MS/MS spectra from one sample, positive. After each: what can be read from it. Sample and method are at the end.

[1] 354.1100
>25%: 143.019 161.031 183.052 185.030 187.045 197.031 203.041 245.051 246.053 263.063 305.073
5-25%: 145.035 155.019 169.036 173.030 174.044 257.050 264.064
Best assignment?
Candidate ion formulas, none certain: C16H18F2N3O2S+, score 0.86. The first would be C16H17F2N3O2S as [M+H]+. Elutes at 15 s.

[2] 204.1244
>25%: 85.029 [C4H5O2+]
5-25%: 84.080 [C5H10N+] 102.092 [C5H12NO+] 129.079 144.103 [C7H14NO2+] 202.182 204.121 [C9H18NO4+ precursor]
<5%: 79.056 86.033
Annotation?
[M]+ of C9H18NO4; a weak lead is Acetylcarnitine, CC(=O)OC(CC(=O)O)C[N+](C)(C)C or something close to it. Confidence 0.63. Elutes at 23 s.
Possible structures for C9H18NO4 [M+H]+ (probability): Acetylcarnitine, CC(=O)OC(CC(=O)O)C[N+](C)(C)C, p=0.30 | something else, p=0.70

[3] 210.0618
>25%: 111.008 [C5H3O3+] 129.018 [C5H5O4+] 139.003
5-25%: 83.987 87.007 [C3H3O3+] 115.004 [C4H3O4+] 119.018 130.022 140.006 141.008 143.039 157.012 [C6H5O5+] 184.979
<5%: 86.101 112.992 120.015 124.991 174.052
What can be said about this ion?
Likely Citric acid, O=C(O)CC(O)(CC(=O)O)C(=O)O (C6H8O7, [M+NH4]+). Likely class: Carboxylic acids and derivatives. Confidence 0.75. Elutes at 23 s.
Possible structures for C6H8O7 [M+NH4]+ (probability): Citric acid, O=C(O)CC(O)(CC(=O)O)C(=O)O, p=0.75 | something else, p=0.25

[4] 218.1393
>25%: 85.029 [C4H5O2+] 130.065 [C9H8N+] 144.104
5-25%: 57.896 57.923 84.081 [C5H10N+] 97.026 113.965 120.084 129.083 132.042 142.957 144.956 158.059 162.109 162.971 182.974 194.945
What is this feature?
Tentative composition C10H20NO4+. Confidence 0.84. Elutes at 26 s.

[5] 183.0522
>25%: 94.064 97.026 106.064 112.052 [C4H6N3O+] 122.060 138.029 [C5H4N3O2+] 140.045 [C5H6N3O2+] 148.040 150.055 166.025 [C6H4N3O3+] 168.028 183.052 [C6H7N4O3+ precursor]
5-25%: 101.896 137.047 [C5H5N4O+] 141.051 151.058 155.054 165.040 [C6H5N4O2+]
Annotation?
Ion formula C6H7N4O3+; adduct and structure open. Confidence 0.97. Elutes at 27 s.

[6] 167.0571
>25%: 124.051 [C5H6N3O+]
5-25%: 107.026 [C5H3N2O+] 125.052 149.046 [C6H5N4O+] 150.028 167.060
<5%: 94.068 95.083 96.053 106.059 107.083 108.019 114.960 122.039 123.065 125.939 142.061 153.047
What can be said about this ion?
Ion C6H7N4O2+, likely [M+H]+ of C6H6N4O2; structure open. This scan alone may not settle the call. Confidence 0.89. Elutes at 31 s.
Possible structures for C6H6N4O2 [M+H]+ (probability): 3-Methylxanthine, Cn1c(=O)[nH]c(=O)c2[nH]cnc21, p=0.11 | 5,8-dihydro-1H-pteridine-2,4-dione, O=c1[nH]c2c(c(=O)[nH]1)NC=CN2, p=0.05 | 1-Methylxanthine, Cn1c(=O)[nH]c2nc[nH]c2c1=O, p=0.05 | something else, p=0.79

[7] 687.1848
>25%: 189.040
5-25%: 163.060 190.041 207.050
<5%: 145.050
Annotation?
Candidate ion formulas, none certain: C29H35O19+, score 0.19. Elutes at 34 s.

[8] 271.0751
>25%: 140.016 [C6H6NOS+]
5-25%: 96.044 [C5H6NO+] 98.092 100.074 [C5H10NO+] 109.049 [C3H9O4+] 119.090 133.062 [C4H9N2O3+] 141.016 142.016 [C2H8NO4S+] 148.023 [C8H6NS+] 162.989 164.000 [C4H6NO4S+] 165.066 [C8H9N2O2+] 166.029 167.018 [C8H7O2S+] 182.023 208.043 [C10H10NO2S+] 252.153
What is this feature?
Tentative composition C11H15N2O4S+. Confidence 0.52. Elutes at 39 s.
Possible structures for C11H14N2O4S [M+H]+ (probability): 3-(Cystein-S-yl)paracetamol, CC(=O)Nc1ccc(O)c(SCC(N)C(=O)O)c1, p=0.34 | CC(=O)Nc1ccc(SCC(N)C(=O)O)cc1O (in silico), p=0.03 | something else, p=0.63

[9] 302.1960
>25%: 145.048 [C6H9O4+] 162.078 202.108 [C9H16NO4+] 302.198 [C15H28NO5+ precursor]
5-25%: 82.073 85.065 [C5H9O+] 99.044 [C5H7O2+] 101.026 113.068 144.067 [C6H10NO3+] 146.012 155.999 169.035 171.001 211.057 228.121 242.098 243.107
Annotation?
Tentative composition C15H28NO5+. Confidence 0.54. Elutes at 41 s.
Possible structures for C15H27NO5 [M+H]+ (probability): CC1(C)CC(O)CC(C)(C)N1CCOC(=O)CCOC=O, p=0.15 | CC1(C)CC(O)CC(C)(C)N1CCOC(=O)CCC(=O)O, p=0.09 | something else, p=0.76

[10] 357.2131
>25%: 84.080 [C5H10N+] 129.103 [C6H13N2O+] 145.051 240.135 [C11H18N3O3+]
5-25%: 84.053 85.029 [C4H5O2+] 87.042 91.038 [C3H7O3+] 97.028 127.037 163.063 195.111 223.115 230.158 246.178 258.146 [C11H20N3O4+] 269.969 357.214 [C16H29N4O5+ precursor]
Annotation?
Tentative composition C16H29N4O5+. This scan alone may not settle the call. Confidence 0.78. Elutes at 48 s.

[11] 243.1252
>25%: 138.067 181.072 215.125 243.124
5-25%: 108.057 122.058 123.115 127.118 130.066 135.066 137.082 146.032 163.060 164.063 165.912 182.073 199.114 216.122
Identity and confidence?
Tentative composition C13H15N4O+. This scan alone may not settle the call. Elutes at 51 s.

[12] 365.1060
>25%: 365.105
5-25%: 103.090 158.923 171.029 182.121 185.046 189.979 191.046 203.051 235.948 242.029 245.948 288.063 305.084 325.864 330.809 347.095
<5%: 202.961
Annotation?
Tentative composition C12H22NaO11+. Elutes at 60 s.

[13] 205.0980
>25%: 115.053 [C9H7+] 117.058 118.065 [C8H8N+ (*c1c[nH]c2ccccc12)] 132.081 [C9H10N+ (*Cc1c[nH]c2ccccc12)] 142.066 [C10H8N+] 143.073 144.082 [C10H10N+] 146.062
5-25%: 91.054 [C7H7+] 116.058 119.067 130.066 [C9H8N+ indolylmethyl (quinolinium)] 134.061 [C8H8NO+] 147.065 159.092 [C10H11N2+ tryptophan immonium] 170.060 [C11H8NO+] 171.061 188.072 [C11H10NO2+]
Identity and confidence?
Likely Tryptophan, NC(Cc1c[nH]c2ccccc12)C(=O)O (C11H12N2O2, [M+H]+). Confidence 0.70. Elutes at 74 s.
Possible structures for C11H12N2O2 [M+H]+ (probability): Tryptophan, NC(Cc1c[nH]c2ccccc12)C(=O)O, p=0.70 | something else, p=0.30

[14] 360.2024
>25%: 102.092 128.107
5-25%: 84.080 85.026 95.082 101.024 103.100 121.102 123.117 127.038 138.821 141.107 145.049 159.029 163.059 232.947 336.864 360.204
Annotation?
By mass alone: 121.102 C9H13+, 103.100 C3H11N4+, 84.080 C5H10N+. Candidate ion formulas, none certain: C17H30NO7+, score 0.49. Elutes at 98 s.

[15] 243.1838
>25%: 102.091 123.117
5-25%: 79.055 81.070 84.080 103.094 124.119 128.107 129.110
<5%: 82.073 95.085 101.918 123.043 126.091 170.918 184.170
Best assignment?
By mass alone: 84.080 C5H10N+, 79.055 C6H7+. Elutes at 130 s.

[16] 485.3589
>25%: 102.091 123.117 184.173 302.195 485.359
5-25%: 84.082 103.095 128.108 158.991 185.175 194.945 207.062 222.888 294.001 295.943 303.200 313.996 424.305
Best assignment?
Tentative composition C26H49N2O6+. Elutes at 130 s.

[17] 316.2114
>25%: 102.092 [C5H12NO+] 123.116 [C9H15+]
5-25%: 81.068 84.081 [C5H10N+] 95.088 103.094 115.040 [C5H7O3+] 116.043 128.107 [C7H14NO+] 316.212 [C16H30NO5+ precursor]
<5%: 149.012 184.172 255.158
What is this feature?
Ion C16H30NO5+, likely [M+H]+ of C16H29NO5; structure open. Confidence 0.88. Elutes at 150 s.
Possible structures for C16H29NO5 [M+H]+ (probability): COC(=O)CCC(=O)OCCN1C(C)(C)CC(O)CC1(C)C, p=0.11 | CC1(C)CC(OC(=O)CCCC(=O)O)CC(C)(C)N1CCO (in silico), p=0.03 | COC(=O)CCC(=O)OC1CC(C)(C)N(CCO)C(C)(C)C1 (in silico), p=0.03 | something else, p=0.83

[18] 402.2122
>25%: 123.119 145.050 [C6H9O4+] 202.108 [C9H16NO4+] 203.110
5-25%: 81.073 99.045 [C5H7O2+] 101.023 [C4H5O3+] 102.092 [C5H12NO+] 110.093 133.833 203.048 204.101 [C12H14NO2+] 228.122 [C11H18NO4+] 235.008 284.179 326.952 387.165 402.216 [C19H32NO8+ precursor]
What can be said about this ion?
Ion C19H32NO8+, likely [M+H]+ of C19H31NO8; structure open. Likely class: Carboxylic acids and derivatives. This scan alone may not settle the call. Confidence 0.92. Elutes at 156 s.
Possible structures for C19H31NO8 [M+H]+ (probability): CC1(C)CC(OC(=O)CCC(=O)O)CC(C)(C)N1CCOC(=O)CCC(=O)O (in silico), p=0.20 | something else, p=0.80

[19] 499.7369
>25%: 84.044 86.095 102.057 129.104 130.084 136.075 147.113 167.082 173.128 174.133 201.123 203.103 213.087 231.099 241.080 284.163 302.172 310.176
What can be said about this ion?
By mass alone: 129.104 C6H13N2O+, 86.095 C5H12N+. Elutes at 164 s.

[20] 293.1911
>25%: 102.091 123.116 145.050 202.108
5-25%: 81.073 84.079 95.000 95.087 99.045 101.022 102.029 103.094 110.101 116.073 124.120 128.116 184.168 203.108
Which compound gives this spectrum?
By mass alone: 95.087 C7H11+, 84.079 C5H10N+. Elutes at 167 s.

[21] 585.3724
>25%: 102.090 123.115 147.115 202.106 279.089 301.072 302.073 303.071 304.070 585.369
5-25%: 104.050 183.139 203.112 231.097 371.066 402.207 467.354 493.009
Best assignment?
By mass alone: 104.050 C7H6N+. Elutes at 167 s.

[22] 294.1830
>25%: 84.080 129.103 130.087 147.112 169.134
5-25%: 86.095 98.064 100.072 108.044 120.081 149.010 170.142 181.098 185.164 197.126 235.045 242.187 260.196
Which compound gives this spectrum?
Neutral losses: H2S to 260.196. By mass alone: 120.081 C8H10N+, 86.095 C5H12N+, 84.080 C5H10N+. Candidate ion formulas, none certain: C15H24N3O3+, score 0.17. Elutes at 170 s.

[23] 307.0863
>25%: 96.068 108.043 120.045 [C7H6NO+ (*c1ccc(NC=O)cc1)] 123.079 124.087 [C6H10N3+ (*Nc1nc(C)cc(C)n1)] 136.040 [C7H6NO2+] 184.006 [C7H6NO3S+ (*S(=O)(=O)c1ccc(NC=O)cc1)] 186.033 [C6H8N3O2S+ (*S(=O)(=O)Nc1nc(C)cc(C)n1)] 204.044 [C6H10N3O3S+] 213.113 [C12H13N4+] 241.108 [C13H13N4O+] 307.086 [C13H15N4O3S+ precursor]
5-25%: 93.033 [C6H5O+] 95.060 [C5H7N2+] 122.071 [C6H8N3+ (*Nc1nc(C)cc(C)n1)] 138.057 148.050 [C7H6N3O+] 242.113
Identity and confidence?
Likely Cc1cc(C)nc(NS(=O)(=O)c2ccc(NC=O)cc2)n1 (C13H14N4O3S, [M+H]+). Confidence 0.71. Elutes at 171 s.
Possible structures for C13H14N4O3S [M+H]+ (probability): Cc1cc(C)nc(NS(=O)(=O)c2ccc(NC=O)cc2)n1, p=0.71 | something else, p=0.29

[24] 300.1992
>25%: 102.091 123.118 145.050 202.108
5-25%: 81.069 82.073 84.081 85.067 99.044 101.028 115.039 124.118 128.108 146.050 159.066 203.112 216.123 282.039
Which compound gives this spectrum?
Reads as magnesium adduct ion (MgC12H31NO4Na+). Confidence 0.56. Elutes at 184 s.

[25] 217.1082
>25%: 83.050 [C5H7O+] 99.046 [C5H7O2+] 111.043 [C6H7O2+] 113.060 [C6H9O2+] 155.071 [C8H11O3+]
5-25%: 89.025 [C3H5O3+] 101.003 101.059 [C5H9O2+] 102.061 112.050 112.079 114.062 115.953 127.079 137.057 173.082 [C8H13O4+] 174.082 217.109 [C10H17O5+ precursor]
What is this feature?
[M+H]+ of C10H16O5; a weak lead is Lactone G (AA-DEG), O=C1CCCCC(=O)OCCOCCO1 or something close to it. Confidence 0.53. Elutes at 192 s.
Possible structures (probability): Lactone G (AA-DEG), O=C1CCCCC(=O)OCCOCCO1 as [M+H]+, p=0.30 | bis(2-hydroxyethyl) hexanedioate, O=C(CCCCC(=O)OCCO)OCCO as [M+H-H2O]+, p=0.21 | something else, p=0.49

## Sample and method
Organism: Homo sapiens
Instrument: maXis
Study design: Untargeted LC-MS metabolomics of human breast milk samples to detect maternal drugs and dietary compounds in milk. The runs are milk samples from mothers plus blanks; there is no experimental group design.
Run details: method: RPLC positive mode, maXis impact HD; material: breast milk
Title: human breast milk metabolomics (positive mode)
Keywords: breast milk, prenatal, drugs
